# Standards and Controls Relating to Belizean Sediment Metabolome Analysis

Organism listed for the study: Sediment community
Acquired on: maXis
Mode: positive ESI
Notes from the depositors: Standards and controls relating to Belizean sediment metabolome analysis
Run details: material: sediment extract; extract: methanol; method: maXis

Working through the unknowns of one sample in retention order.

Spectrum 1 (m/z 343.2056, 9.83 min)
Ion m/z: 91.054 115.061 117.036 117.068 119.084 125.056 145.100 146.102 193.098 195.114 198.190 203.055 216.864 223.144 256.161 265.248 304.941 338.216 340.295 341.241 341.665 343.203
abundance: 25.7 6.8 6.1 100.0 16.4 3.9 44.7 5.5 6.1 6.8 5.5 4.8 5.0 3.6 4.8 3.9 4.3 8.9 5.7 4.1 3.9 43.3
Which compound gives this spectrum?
Fragments with one fitting formula: 145.100 C11H13+, 91.054 C7H7+. Commonly read as 91.054 (benzyl or tropylium), though other structures fit. Formula: undetermined. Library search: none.

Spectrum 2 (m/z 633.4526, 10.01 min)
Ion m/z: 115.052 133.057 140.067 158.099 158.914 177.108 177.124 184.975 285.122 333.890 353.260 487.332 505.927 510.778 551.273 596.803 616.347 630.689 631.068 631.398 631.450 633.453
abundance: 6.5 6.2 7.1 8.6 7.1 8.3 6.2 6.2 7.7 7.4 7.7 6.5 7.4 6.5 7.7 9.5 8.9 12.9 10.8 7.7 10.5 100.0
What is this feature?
Ion formula C32H66NaO10+; adduct and structure open. Another ion of the same compound would help confirm this.

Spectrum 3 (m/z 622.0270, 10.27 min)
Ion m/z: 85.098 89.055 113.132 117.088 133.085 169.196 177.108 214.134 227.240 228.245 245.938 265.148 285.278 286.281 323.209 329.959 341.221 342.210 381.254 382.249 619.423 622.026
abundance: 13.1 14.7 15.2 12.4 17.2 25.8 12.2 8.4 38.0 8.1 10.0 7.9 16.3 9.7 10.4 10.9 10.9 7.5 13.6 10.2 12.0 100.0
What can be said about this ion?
Fragments with one fitting formula: 133.085 C6H13O3+, 113.132 C8H17+. Commonly read as 133.085 (polyethylene glycol unit), though other structures fit. Formula: undetermined. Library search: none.

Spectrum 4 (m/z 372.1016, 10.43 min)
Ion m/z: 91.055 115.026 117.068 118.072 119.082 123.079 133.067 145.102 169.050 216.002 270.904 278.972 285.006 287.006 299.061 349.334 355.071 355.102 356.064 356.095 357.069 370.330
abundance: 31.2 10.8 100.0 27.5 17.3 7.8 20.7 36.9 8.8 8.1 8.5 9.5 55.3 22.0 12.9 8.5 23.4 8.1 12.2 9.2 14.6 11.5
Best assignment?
Fragments with one fitting formula: 169.050 C9H5N4+, 123.079 C8H11O+. Formula: undetermined. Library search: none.

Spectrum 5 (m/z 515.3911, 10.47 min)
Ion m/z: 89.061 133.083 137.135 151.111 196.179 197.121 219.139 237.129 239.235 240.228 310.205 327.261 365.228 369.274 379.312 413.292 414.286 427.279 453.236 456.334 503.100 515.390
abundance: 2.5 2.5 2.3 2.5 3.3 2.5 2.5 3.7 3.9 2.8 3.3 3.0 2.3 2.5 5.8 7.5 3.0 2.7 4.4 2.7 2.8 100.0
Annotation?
Ion formula probably C27H56NaO7+. Another ion of the same compound would help confirm this.

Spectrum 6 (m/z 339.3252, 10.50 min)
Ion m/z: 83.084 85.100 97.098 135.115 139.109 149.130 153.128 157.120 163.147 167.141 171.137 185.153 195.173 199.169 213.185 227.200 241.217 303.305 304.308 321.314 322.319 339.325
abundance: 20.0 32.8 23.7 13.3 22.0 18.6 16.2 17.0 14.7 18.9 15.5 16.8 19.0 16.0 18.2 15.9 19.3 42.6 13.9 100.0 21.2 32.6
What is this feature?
Ion formula C22H43O2+; adduct and structure open. A better scan would help confirm this. Estimated probability 0.96.
Peak assignments: m/z 83.084 C6H11+; m/z 85.100 C6H13+; m/z 135.115 C10H15+; m/z 163.147 C12H19+ (loss of C10H24O2); m/z 167.141 C11H19O+ (loss of C11H24O); m/z 171.137 C10H19O2+ (loss of C12H24); m/z 195.173 C13H23O+ (loss of C9H20O); m/z 227.200 C14H27O2+ (loss of C8H16); m/z 321.314 C22H41O+ (loss of H2O); m/z 339.325 C22H43O2+ precursor

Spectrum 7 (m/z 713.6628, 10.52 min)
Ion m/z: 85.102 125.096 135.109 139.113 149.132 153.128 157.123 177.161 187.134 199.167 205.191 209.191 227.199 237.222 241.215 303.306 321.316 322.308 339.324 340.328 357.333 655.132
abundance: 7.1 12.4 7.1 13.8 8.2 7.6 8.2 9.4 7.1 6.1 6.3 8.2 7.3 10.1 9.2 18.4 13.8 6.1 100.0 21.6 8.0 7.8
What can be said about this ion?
Ion formula C44H89O6+; adduct and structure open. A better scan would help confirm this. Estimated probability 0.95.
Peak assignments: m/z 125.096 C8H13O+; m/z 149.132 C11H17+; m/z 227.199 C14H27O2+; m/z 241.215 C15H29O2+; m/z 339.324 C22H43O2+; m/z 357.333 C22H45O3+

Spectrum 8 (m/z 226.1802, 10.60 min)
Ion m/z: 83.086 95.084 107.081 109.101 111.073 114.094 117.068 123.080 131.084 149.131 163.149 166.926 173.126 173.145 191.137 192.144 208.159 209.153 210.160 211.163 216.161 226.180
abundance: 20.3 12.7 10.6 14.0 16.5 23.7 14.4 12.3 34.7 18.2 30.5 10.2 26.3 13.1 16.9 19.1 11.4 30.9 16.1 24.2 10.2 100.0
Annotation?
Ion formula probably C13H24NO2+.

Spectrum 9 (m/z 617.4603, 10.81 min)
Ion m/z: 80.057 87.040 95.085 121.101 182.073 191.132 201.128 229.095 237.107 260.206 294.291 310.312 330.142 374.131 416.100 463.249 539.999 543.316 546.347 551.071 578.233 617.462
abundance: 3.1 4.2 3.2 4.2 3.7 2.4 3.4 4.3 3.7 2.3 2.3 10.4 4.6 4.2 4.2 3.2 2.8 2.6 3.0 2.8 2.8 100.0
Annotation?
Fragments with one fitting formula: 121.101 C9H13+, 95.085 C7H11+. Formula: undetermined. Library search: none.

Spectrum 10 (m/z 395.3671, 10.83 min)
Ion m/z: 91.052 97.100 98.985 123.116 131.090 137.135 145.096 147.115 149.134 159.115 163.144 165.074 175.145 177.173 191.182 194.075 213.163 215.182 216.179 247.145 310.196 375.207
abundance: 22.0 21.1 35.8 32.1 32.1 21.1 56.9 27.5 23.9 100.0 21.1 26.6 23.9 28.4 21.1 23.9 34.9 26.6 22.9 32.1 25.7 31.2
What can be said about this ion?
Fragments with one fitting formula: 159.115 C12H15+, 145.096 C6H13N2O2+, 123.116 C9H15+, 97.100 C7H13+. Formula: undetermined. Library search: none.

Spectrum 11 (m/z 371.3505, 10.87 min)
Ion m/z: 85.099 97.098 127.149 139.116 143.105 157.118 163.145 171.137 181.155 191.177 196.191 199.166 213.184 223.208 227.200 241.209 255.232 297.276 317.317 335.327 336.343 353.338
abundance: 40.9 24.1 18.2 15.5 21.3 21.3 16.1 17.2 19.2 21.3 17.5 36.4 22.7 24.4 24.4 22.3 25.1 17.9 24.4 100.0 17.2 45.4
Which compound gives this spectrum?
Ion formula probably C23H47O3+. Some main peaks are unassigned, so the spectrum may be mixed.

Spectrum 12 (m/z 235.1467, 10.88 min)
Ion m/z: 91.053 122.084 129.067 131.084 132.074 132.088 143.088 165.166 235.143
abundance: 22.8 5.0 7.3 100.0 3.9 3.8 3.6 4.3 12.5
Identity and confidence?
Fragments with one fitting formula: 131.084 C10H11+, 91.053 C7H7+. Commonly read as 91.053 (benzyl or tropylium), though other structures fit. Formula candidates: C18H19+ 0.31. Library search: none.

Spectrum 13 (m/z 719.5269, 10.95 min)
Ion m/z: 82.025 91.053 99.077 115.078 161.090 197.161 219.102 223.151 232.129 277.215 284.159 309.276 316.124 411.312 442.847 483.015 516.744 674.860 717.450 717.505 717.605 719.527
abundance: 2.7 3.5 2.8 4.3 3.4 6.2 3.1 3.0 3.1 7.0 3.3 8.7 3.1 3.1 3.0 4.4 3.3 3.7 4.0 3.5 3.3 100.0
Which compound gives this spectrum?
Fragments with one fitting formula: 161.090 C6H13N2O3+, 91.053 C7H7+. Commonly read as 91.053 (benzyl or tropylium), though other structures fit. Formula: undetermined. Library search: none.

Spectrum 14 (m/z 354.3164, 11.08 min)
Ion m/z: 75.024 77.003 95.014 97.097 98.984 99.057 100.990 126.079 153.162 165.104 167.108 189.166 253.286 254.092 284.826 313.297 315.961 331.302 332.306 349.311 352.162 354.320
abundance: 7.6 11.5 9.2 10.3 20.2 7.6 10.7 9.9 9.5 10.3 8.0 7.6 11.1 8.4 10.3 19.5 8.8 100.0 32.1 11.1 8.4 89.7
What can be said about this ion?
Fragments with one fitting formula: 153.162 C11H21+. Formula: undetermined. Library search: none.

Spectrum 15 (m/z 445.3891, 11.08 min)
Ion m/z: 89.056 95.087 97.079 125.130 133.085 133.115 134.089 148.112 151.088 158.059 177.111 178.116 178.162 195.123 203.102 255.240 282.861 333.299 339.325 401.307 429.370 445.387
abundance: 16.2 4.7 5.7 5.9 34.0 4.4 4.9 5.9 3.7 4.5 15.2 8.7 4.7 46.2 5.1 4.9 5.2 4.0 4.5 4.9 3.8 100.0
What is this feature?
Ion formula probably C26H53O5+. A better scan would help confirm this.

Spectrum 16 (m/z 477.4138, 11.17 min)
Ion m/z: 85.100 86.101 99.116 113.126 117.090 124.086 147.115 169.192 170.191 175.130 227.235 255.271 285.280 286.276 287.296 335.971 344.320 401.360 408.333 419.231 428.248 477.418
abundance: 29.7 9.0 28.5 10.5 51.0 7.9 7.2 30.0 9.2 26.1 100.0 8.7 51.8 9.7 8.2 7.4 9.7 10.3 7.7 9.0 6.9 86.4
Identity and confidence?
Fragments with one fitting formula: 124.086 C6H10N3+, 117.090 C6H13O2+, 99.116 C7H15+, 85.100 C6H13+. Formula: undetermined. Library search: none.

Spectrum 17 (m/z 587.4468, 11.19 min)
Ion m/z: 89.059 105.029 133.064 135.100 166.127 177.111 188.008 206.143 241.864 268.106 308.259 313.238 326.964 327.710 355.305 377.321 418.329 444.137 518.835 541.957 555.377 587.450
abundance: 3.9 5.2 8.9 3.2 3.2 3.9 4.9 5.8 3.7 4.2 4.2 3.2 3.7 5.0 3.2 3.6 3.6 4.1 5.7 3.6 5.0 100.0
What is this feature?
Fragments with one fitting formula: 89.059 C4H9O2+. Commonly read as 89.059 (polyethylene glycol unit), though other structures fit. Formula: undetermined. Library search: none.

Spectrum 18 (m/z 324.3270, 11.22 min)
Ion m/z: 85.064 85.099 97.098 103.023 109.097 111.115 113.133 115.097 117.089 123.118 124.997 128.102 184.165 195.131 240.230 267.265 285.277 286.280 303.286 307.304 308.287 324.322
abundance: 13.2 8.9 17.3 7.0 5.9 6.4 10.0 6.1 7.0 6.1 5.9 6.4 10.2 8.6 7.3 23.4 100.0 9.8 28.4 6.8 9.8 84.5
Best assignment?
Fragments with one fitting formula: 115.097 C4H11N4+. Formula: undetermined. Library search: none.

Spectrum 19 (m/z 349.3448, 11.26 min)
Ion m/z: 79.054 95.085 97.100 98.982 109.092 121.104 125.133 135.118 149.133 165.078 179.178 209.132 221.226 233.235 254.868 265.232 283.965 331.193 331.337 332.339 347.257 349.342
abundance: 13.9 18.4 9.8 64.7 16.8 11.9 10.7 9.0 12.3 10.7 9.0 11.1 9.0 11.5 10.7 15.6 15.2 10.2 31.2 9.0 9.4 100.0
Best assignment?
Fragments with one fitting formula: 97.100 C7H13+, 95.085 C7H11+, 79.054 C6H7+. Formula: undetermined. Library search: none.

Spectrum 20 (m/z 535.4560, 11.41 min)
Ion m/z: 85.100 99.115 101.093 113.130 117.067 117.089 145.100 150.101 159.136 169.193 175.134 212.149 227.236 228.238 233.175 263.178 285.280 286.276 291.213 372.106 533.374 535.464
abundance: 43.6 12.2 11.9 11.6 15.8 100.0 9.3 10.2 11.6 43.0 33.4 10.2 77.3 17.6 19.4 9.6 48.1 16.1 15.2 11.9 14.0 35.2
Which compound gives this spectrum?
Ion formula probably C30H63O7+.

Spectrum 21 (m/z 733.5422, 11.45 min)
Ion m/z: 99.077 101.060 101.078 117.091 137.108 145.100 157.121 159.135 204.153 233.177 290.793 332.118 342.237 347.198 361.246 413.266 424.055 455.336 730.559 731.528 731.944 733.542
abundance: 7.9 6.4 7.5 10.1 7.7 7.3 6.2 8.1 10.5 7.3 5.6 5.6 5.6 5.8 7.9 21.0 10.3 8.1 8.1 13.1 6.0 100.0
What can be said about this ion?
Fragments with one fitting formula: 145.100 C11H13+, 117.091 C6H13O2+, 101.060 C5H9O2+. Formula: undetermined. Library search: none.

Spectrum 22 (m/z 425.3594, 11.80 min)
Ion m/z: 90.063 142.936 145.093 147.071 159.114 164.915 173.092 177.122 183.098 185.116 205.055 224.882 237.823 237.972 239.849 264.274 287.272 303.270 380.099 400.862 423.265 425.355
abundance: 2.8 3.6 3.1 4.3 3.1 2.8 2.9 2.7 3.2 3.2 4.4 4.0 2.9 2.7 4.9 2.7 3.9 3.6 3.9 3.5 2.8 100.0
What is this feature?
Ion formula C24H50NaO4+; adduct and structure open. Another ion of the same compound would help confirm this.
